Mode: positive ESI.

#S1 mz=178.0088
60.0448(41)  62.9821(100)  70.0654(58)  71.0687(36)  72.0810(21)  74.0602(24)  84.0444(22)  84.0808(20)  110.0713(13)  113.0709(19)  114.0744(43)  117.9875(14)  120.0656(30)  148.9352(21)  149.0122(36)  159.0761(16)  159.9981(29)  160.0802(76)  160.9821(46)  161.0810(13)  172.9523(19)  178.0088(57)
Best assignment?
Neutral losses: NH3 to 160.9821, H2O to 159.9981, C2H4O2 to 117.9875. Eluted at 0.4 min.

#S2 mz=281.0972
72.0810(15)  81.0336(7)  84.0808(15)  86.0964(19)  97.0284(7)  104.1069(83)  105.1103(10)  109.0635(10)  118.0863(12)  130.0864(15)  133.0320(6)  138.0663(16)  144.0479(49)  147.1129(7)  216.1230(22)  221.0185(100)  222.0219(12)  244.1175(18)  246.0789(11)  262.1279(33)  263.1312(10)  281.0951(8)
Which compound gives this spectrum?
By mass alone: 118.0863 C5H12NO2+, 86.0964 C5H12N+, 84.0808 C5H10N+, 72.0810 C4H10N+. Possible markers: 86.0964 (leucine or isoleucine immonium). Eluted at 0.4 min.

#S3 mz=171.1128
55.0547(12)(C4H7+ (loss of C4H8N2O2))  70.0654(40)(C4H8N+ (loss of C4H7NO2))  72.0446(35)(C3H6NO+ (loss of C5H9NO))  72.0810(100)(C4H10N+ (loss of C4H5NO2))  79.0544(11)(C6H7+ (loss of C2H8N2O2))  81.0336(12)(C5H5O+ (loss of C3H10N2O))  84.0808(41)(C5H10N+ (loss of C3H5NO2))  86.0965(47)(C5H12N+ (loss of C3H3NO2))  89.0709(46)(C3H9N2O+ (loss of C5H6O))  97.0649(12)(C6H9O+ (loss of C2H6N2O))  107.0492(9)(C7H7O+ (loss of CH8N2O))  109.0649(13)(C7H9O+ (loss of CH6N2O))  110.0714(23)  111.0441(11)(C6H7O2+ (loss of C2H8N2))  116.0707(11)(C5H10NO2+ (loss of C3H5N))  125.0613(18)  129.1024(12)(C6H13N2O+ (loss of C2H2O))  130.0865(17)(C6H12NO2+ (loss of C2H3N))  137.0599(14)  143.1180(22)(C7H15N2O+ (loss of CO))  148.9770(19)  156.0767(24)
Annotation?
Likely formula C8H14N2O2 ([M+H]+, ion C8H15N2O2+). Eluted at 0.9 min.
Chance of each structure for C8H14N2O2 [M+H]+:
2-methyl-5-propan-2-yl-2,5-dihydropyrazine-3,6-diol, CC1N=C(O)C(C(C)C)N=C1O: 11%
none of these: 89%

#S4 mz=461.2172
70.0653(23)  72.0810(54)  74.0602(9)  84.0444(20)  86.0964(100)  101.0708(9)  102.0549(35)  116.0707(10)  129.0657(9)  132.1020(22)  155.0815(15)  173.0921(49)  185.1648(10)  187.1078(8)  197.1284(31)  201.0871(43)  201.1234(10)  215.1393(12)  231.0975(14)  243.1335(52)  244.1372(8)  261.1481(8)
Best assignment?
By mass alone: 116.0707 C5H10NO2+, 102.0549 C4H8NO2+, 101.0708 C4H9N2O+, 86.0964 C5H12N+, 84.0444 C4H6NO+, 74.0602 C3H8NO+, 72.0810 C4H10N+, 70.0653 C4H8N+. Possible markers: 86.0964 (leucine or isoleucine immonium), 84.0444 (glutamate or glutamine fragment), 70.0653 (proline immonium). Eluted at 1.4 min.

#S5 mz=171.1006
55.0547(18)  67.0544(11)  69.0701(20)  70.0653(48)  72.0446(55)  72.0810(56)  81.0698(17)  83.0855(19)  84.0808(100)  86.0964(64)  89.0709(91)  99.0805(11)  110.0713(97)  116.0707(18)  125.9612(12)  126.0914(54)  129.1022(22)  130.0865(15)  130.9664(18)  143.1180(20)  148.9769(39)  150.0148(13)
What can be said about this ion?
By mass alone: 116.0707 C5H10NO2+, 83.0855 C6H11+, 81.0698 C6H9+, 69.0701 C5H9+, 67.0544 C5H7+, 55.0547 C4H7+. Eluted at 1.4 min.

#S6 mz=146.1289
72.0810(5)(C4H10N+ (loss of C2H6N2O))  84.0444(27)  84.0808(100)(C5H10N+ (loss of CH6N2O))  85.0841(5)  86.0964(5)(C5H12N+ (loss of CH4N2O))  99.0440(3)  102.0549(8)  122.0192(4)  123.9644(5)  129.1023(20)(C6H13N2O+ (loss of NH3))  130.0500(11)  130.0864(17)
What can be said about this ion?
Best ion formula, uncertain: C6H16N3O+. This ion alone may not settle the call. Eluted at 1.5 min.

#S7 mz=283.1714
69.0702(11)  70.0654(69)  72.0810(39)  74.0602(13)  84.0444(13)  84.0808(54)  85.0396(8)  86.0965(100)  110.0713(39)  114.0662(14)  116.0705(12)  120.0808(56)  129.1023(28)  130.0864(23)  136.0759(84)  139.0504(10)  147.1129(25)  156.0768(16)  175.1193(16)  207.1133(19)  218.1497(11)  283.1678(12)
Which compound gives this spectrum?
By mass alone: 74.0602 C3H8NO+, 72.0810 C4H10N+, 70.0654 C4H8N+, 69.0702 C5H9+. Possible markers: 70.0654 (proline immonium). Eluted at 1.9 min.

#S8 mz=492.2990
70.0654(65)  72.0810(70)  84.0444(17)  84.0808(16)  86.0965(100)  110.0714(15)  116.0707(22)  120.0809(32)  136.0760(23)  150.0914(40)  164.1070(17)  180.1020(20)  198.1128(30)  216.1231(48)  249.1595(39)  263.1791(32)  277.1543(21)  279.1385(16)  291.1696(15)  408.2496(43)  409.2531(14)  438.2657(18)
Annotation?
Neutral losses: 3 H2O to 438.2657. By mass alone: 120.0809 C8H10N+, 116.0707 C5H10NO2+, 86.0965 C5H12N+, 84.0808 C5H10N+, 84.0444 C4H6NO+, 72.0810 C4H10N+, 70.0654 C4H8N+. Possible markers: 120.0809 (phenylalanine immonium), 86.0965 (leucine or isoleucine immonium), 84.0808 (lysine or pipecolate immonium). Eluted at 2.1 min.

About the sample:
Organism or sample type: Mus musculus
MS platform: Q-Exactive
Study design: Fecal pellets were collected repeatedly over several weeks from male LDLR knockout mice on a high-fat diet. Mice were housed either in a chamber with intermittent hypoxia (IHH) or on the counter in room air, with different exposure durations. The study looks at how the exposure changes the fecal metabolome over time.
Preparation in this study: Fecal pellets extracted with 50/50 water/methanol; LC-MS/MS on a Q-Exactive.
Sample: cage: 2; medium: high-fat diet; material: feces; extract: 50/50 water/methanol; genotype: LDLR knockout; dose: 8 weeks; time: collection 13; treatment: intermittent hypoxia (IHH); setting: In chamber; latitude and longitude as deposited: 32.84 N, 117.26 W
Study: Mouse Fecal Metabolites
